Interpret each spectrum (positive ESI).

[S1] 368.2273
above 60% of base peak: 103.039 [C4H7O3+]
25-60%: 87.045 [C4H7O2+] 89.060 [C4H9O2+] 133.086 368.228 [C16H34NO8+ precursor]
5-25%: 81.071 [C6H9+] 95.050 [C6H7O+] 99.045 [C5H7O2+] 101.060 [C5H9O2+] 103.076 [C5H11O2+] 107.086 [C8H11+] 109.065 [C7H9O+] 117.055 [C5H9O3+] 123.081 [C8H11O+] 131.070 [C6H11O3+] 147.065 [C6H11O4+] 159.067 163.098 176.046 177.113 211.108 301.005 325.185 [C14H29O8+] 326.183 [C13H28NO8+] 350.223 352.204
below 5%: 97.065 [C6H9O+] 121.065 [C8H9O+]
Best ion formula, uncertain: C16H34NO8+. This ion alone may not settle the call. Confidence 0.73. Retention 2.2 min.

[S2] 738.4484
above 60% of base peak: 89.060 [C4H9O2+] 103.039 [C4H7O3+] 133.086
25-60%: 87.045 [C4H7O2+]
5-25%: 103.076 [C5H11O2+] 117.055 [C5H9O3+] 131.070 [C6H11O3+] 147.065 [C6H11O4+] 177.112 191.092 [C8H15O5+]
below 5%: 90.064 101.060 104.043 117.091 134.089 147.102 [C7H15O3+] 163.096 175.096 [C8H15O4+] 235.117 [C10H19O6+] 447.347
C32H68NO17+; most likely C32H64O17 as [M+NH4]+. No structure assigned. Confidence 0.84. Retention 3.0 min.
Chance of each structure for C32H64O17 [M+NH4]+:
- CC(C)(C)OC(=O)COCCOCCOCCOCCOCCOCCOCCOCCOCCOCCOCCOCCOCCOO (in silico) (0.07)
- CC(=O)OCCOCCOCCOCCOCCOCCOCCOCCOCCOCCOCCOCCOCCOCCOCCO (0.04)
- other (0.89)

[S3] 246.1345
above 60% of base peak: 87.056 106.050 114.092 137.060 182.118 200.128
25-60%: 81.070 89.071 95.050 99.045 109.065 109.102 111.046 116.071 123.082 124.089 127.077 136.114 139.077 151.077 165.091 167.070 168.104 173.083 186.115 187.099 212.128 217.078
Best ion formula, uncertain: C11H20NO5+. The call may need more than this one scan. Retention 1.1 min.

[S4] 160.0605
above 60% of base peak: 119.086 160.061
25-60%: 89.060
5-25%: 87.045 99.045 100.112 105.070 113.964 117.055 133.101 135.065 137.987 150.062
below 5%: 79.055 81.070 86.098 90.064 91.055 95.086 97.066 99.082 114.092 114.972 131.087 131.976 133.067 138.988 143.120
Best ion formula, uncertain: C6H10NO4+. The call may need more than this one scan. Retention 2.0 min.

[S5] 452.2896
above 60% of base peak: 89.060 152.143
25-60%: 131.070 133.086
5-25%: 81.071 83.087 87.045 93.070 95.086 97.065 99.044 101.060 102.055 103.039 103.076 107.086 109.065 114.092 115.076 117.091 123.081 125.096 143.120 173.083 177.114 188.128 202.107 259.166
By mass alone: 152.143 C10H18N+, 107.086 C8H11+, 103.076 C5H11O2+, 103.039 C4H7O3+, 102.055 C4H8NO2+, 101.060 C5H9O2+, 99.044 C5H7O2+, 97.065 C6H9O+, 95.086 C7H11+, 93.070 C7H9+, 89.060 C4H9O2+, 87.045 C4H7O2+, 81.071 C6H9+. Commonly read as 89.060 (polyethylene glycol unit), though other structures fit. No formula scored well. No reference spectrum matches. Retention 3.5 min.

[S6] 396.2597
above 60% of base peak: 131.070 [C6H11O3+]
5-25%: 103.076 [C5H11O2+] 115.076 [C6H11O2+] 117.091 [C6H13O2+] 132.074 189.112 [C9H17O4+]
below 5%: 89.060 101.060 187.096
Best ion formula, uncertain: C18H38NO8+. Confidence 0.65. Retention 3.4 min.

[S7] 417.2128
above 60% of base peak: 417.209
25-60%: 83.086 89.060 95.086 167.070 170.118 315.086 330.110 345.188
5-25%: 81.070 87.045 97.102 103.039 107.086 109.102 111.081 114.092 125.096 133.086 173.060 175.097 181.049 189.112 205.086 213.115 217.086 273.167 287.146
By mass alone: 109.102 C8H13+, 107.086 C8H11+, 103.039 C4H7O3+, 97.102 C7H13+, 95.086 C7H11+, 89.060 C4H9O2+, 87.045 C4H7O2+, 83.086 C6H11+, 81.070 C6H9+. Commonly read as 89.060 (polyethylene glycol unit), though other structures fit. No formula scored well. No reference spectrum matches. Retention 3.3 min.

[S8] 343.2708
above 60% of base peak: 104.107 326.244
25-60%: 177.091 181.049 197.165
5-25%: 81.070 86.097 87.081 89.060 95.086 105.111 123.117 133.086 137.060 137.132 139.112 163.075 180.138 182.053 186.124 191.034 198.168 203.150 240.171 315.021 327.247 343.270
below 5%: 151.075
By mass alone: 137.132 C10H17+, 123.117 C9H15+, 104.107 C5H14NO+, 95.086 C7H11+, 89.060 C4H9O2+, 87.081 C5H11O+, 86.097 C5H12N+, 81.070 C6H9+. Commonly read as 104.107 (choline), 86.097 (leucine or isoleucine immonium), though other structures fit. No formula scored well. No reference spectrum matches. Retention 2.7 min.

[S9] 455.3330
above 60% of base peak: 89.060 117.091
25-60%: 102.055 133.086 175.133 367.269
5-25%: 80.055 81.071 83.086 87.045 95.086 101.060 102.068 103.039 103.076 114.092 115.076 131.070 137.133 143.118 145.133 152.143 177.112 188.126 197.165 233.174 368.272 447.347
By mass alone: 152.143 C10H18N+, 137.133 C10H17+, 103.039 C4H7O3+, 102.055 C4H8NO2+, 95.086 C7H11+, 89.060 C4H9O2+, 87.045 C4H7O2+, 83.086 C6H11+, 81.071 C6H9+. Commonly read as 89.060 (polyethylene glycol unit), though other structures fit. No formula scored well. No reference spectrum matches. Retention 3.4 min.

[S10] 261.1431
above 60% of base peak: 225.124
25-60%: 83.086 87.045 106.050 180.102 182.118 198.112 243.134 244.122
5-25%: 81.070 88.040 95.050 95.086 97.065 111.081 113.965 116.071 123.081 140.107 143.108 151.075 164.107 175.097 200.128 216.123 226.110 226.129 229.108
Precursor loses H2O to 243.134, 2 H2O to 225.124, CH3NO to 216.123. Tentative formulas, best first: C11H21N2O5+ (score 0.79, explains 83%). Top candidate: [M+H]+ of C11H20N2O5. If C11H21N2O5+: main product ions: 243.134 C11H19N2O4+, 225.124 C11H17N2O3+, 216.123 C10H18NO4+, 200.128 C10H18NO3+, 198.112 C10H16NO3+, 182.118 C10H16NO2+, 180.102 C10H14NO2+, 175.097 C8H15O4+, 164.107 C10H14NO+, 151.075 C9H11O2+, 140.107 C8H14NO+, 123.081 C8H11O+, 116.071 C5H10NO2+, 111.081 C7H11O+, 106.050 C3H8NO3+, 97.065 C6H9O+, 95.086 C7H11+, 95.050 C6H7O+, 88.040 C3H6NO2+, 87.045 C4H7O2+, 83.086 C6H11+, 81.070 C6H9+. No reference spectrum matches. Retention 1.6 min.

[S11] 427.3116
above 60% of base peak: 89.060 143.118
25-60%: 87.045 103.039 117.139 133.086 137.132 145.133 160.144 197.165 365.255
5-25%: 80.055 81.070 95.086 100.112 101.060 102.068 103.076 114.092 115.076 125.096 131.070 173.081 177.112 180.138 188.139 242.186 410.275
By mass alone: 160.144 C7H18N3O+, 137.132 C10H17+, 117.139 C6H17N2+, 103.039 C4H7O3+, 101.060 C5H9O2+, 100.112 C6H14N+, 95.086 C7H11+, 89.060 C4H9O2+, 87.045 C4H7O2+, 81.070 C6H9+. Commonly read as 89.060 (polyethylene glycol unit), though other structures fit. No formula scored well. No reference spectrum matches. Retention 3.2 min.

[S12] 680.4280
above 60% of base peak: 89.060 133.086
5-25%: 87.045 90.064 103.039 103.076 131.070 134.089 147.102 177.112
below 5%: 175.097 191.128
By mass alone: 103.076 C5H11O2+, 103.039 C4H7O3+, 89.060 C4H9O2+, 87.045 C4H7O2+. Commonly read as 89.060 (polyethylene glycol unit), though other structures fit. Tentative formulas, best first: C37H63NO8P+ (score 0.46, explains 90%). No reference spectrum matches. Retention 2.9 min.

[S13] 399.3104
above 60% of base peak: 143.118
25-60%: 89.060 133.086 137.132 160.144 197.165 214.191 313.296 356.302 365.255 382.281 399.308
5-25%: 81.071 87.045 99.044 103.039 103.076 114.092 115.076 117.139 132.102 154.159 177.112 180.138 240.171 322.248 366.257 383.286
By mass alone: 160.144 C7H18N3O+, 154.159 C10H20N+, 137.132 C10H17+, 117.139 C6H17N2+, 103.039 C4H7O3+, 99.044 C5H7O2+, 89.060 C4H9O2+, 87.045 C4H7O2+, 81.071 C6H9+. Commonly read as 89.060 (polyethylene glycol unit), though other structures fit. No formula scored well. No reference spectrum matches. Retention 3.1 min.

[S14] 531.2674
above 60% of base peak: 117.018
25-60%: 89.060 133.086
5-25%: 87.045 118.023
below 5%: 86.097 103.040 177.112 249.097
By mass alone: 89.060 C4H9O2+, 87.045 C4H7O2+. Commonly read as 89.060 (polyethylene glycol unit), though other structures fit. No formula scored well. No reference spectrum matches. Retention 2.2 min.

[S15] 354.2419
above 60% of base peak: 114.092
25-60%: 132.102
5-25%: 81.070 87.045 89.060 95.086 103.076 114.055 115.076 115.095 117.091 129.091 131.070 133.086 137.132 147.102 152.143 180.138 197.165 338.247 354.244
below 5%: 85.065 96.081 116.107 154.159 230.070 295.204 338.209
By mass alone: 152.143 C10H18N+, 137.132 C10H17+, 114.055 C5H8NO2+, 95.086 C7H11+, 89.060 C4H9O2+, 87.045 C4H7O2+, 81.070 C6H9+. Commonly read as 89.060 (polyethylene glycol unit), though other structures fit. Tentative formulas, best first: C23H32NO2+ (score 0.49, explains 76%); C16H37NO5P+ (score 0.12, explains 90%). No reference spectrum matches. Retention 3.0 min.

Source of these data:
Listed for the study as a whole: Homo sapiens, environmental samples
Instrument: Orbitrap (Q-Exactive)
Study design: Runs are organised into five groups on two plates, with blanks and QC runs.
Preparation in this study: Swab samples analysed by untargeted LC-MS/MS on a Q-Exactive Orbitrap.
Material: swab
